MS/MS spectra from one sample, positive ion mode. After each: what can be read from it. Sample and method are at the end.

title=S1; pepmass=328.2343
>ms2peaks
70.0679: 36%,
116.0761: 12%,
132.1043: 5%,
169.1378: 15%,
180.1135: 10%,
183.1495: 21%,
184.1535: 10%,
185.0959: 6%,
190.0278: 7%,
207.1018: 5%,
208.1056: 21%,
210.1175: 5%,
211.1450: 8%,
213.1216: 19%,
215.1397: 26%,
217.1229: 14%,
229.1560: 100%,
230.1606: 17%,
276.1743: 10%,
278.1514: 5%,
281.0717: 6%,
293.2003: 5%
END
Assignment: Tentative composition C14H34NO7+. The call may need more than this one scan. Some main peaks are unassigned, so the spectrum may be mixed. RT = 2.1 min

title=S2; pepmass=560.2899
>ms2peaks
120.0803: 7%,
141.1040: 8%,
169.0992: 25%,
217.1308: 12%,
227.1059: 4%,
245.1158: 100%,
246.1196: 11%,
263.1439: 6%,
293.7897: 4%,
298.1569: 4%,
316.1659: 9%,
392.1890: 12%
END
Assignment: C24H42N5O10+; most likely C24H41N5O10 as [M+H]+. No structure assigned. This scan alone may not settle the call. (p = 0.76). RT = 2.3 min.
Possible structures for C24H41N5O10 [M+H]+ (probability): CCC(C)C(NC(=O)C(CCC(=O)O)NC(=O)C(N)C(C)O)C(=O)N1CCCC1C(=O)NC(C(=O)O)C(C)O (in silico) 0.09; CC(C)CC(NC(=O)C(CCC(=O)O)NC(=O)C(N)C(C)O)C(=O)N1CCCC1C(=O)NC(C(=O)O)C(C)O (in silico) 0.05; not listed 0.86
Peak assignments: 392.1890 C17H30NO9+; 263.1439 C19H19O+; 227.1059 C15H15O2+; 169.0992 C13H13+; 141.1040 C7H13N2O+; 120.0803 C8H10N+

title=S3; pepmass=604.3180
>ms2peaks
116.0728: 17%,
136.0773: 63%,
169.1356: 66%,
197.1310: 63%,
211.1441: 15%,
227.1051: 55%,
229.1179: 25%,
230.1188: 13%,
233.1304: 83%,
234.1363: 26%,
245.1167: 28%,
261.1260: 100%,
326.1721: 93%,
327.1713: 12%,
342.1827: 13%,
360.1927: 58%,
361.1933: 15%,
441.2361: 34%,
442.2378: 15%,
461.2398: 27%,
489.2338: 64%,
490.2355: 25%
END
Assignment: Likely CC(C)C(N)C(=O)N1CCCC1C(=O)NC(Cc1ccc(O)cc1)C(=O)N1CCCC1C(=O)NC(CCC(N)=O)C(=O)O or a close isomer (C29H42N6O8, [M+H]+). Class: Polypeptides. The selected precursor is its M+1 isotope peak. (p = 0.71). RT = 2.3 min

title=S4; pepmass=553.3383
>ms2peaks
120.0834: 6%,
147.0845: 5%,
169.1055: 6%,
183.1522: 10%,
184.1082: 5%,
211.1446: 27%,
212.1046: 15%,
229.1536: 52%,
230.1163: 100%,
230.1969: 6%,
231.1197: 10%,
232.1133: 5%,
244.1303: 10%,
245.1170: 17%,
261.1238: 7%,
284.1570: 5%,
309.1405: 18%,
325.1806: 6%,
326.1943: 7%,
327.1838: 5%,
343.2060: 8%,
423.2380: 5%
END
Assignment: C26H45N6O7+; most likely C26H44N6O7 as [M+H]+. No structure assigned. This scan alone may not settle the call. (p = 0.85). RT = 2.3 min.
Possible structures for C26H44N6O7 [M+H]+ (probability): CC(C)CC(N)C(=O)N1CCCC1C(=O)NC(C(=O)N1CCCC1C(=O)NC(CCC(N)=O)C(=O)O)C(C)C 0.30; CCC(C)C(N)C(=O)N1CCCC1C(=O)NC(C(=O)N1CCCC1C(=O)NC(CCC(N)=O)C(=O)O)C(C)C (in silico) 0.06; not listed 0.64
Peak assignments: 325.1806 C10H25N6O6+; 309.1405 C10H21N4O7+; 284.1570 C8H22N5O6+; 261.1238 C14H17N2O3+; 232.1133 C17H14N+; 230.1969 C10H24N5O+; 230.1163 C14H16NO2+; 229.1536 C11H21N2O3+; 211.1446 C11H19N2O2+; 184.1082 C8H14N3O2+

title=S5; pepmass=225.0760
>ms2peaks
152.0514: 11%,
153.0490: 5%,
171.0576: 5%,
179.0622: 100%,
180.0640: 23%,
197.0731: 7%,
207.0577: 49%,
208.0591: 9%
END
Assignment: Tentative composition C12H9N4O+. Some main peaks are unassigned, so the spectrum may be mixed. RT = 3.4 min

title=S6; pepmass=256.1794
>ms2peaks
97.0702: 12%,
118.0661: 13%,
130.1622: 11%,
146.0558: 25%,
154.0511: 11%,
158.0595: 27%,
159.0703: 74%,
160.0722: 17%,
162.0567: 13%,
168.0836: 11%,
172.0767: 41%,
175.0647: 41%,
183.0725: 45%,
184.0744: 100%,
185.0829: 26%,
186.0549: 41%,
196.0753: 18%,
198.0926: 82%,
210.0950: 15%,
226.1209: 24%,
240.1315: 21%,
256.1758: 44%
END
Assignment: Likely calcium adduct ion: CaC12H28N2O+. This scan alone may not settle the call. (p = 0.66). RT = 3.8 min

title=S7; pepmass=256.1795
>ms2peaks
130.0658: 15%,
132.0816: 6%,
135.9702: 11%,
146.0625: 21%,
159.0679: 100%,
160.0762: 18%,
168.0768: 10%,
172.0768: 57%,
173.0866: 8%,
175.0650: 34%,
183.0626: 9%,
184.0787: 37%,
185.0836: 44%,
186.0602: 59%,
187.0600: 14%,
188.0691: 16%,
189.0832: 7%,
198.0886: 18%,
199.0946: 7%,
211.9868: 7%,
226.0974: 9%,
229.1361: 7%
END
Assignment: Likely calcium adduct ion: CaC12H28N2O+. This scan alone may not settle the call. (p = 0.53). RT = 4.2 min

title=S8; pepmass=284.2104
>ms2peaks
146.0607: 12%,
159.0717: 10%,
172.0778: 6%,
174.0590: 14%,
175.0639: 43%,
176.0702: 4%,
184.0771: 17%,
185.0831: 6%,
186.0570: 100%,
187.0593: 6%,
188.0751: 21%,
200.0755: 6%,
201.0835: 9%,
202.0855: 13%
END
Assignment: Likely calcium adduct ion: CaC14H32N2O+. This scan alone may not settle the call. (p = 0.71). RT = 4.7 min

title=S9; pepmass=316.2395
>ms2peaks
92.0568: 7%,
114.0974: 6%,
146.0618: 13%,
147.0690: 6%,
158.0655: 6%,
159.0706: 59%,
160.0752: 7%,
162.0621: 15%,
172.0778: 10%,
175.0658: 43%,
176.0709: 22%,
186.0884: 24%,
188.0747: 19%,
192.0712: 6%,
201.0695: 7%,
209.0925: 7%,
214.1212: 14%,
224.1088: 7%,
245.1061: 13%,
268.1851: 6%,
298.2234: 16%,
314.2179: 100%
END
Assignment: Likely calcium adduct ion: CaC15H36N2O2+. This scan alone may not settle the call. (p = 0.62). RT = 5.2 min

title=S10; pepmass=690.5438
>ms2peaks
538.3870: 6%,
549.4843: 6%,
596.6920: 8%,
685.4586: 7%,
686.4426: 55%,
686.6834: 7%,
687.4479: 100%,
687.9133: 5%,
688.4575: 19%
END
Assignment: Tentative composition C38H77NO7P+. This scan alone may not settle the call. RT = 7.1 min

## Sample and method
Organism or sample type: Pseudomonas aeruginosa
Instrument: microTOF LC
Study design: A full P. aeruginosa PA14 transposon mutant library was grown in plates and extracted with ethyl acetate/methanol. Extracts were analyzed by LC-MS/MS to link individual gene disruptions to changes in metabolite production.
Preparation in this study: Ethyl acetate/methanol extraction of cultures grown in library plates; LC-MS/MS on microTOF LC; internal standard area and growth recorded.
Extract: ethyl acetate/methanol
Strain: PA14
Genotype: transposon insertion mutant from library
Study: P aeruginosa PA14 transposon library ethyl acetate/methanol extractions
Keywords: proteomics
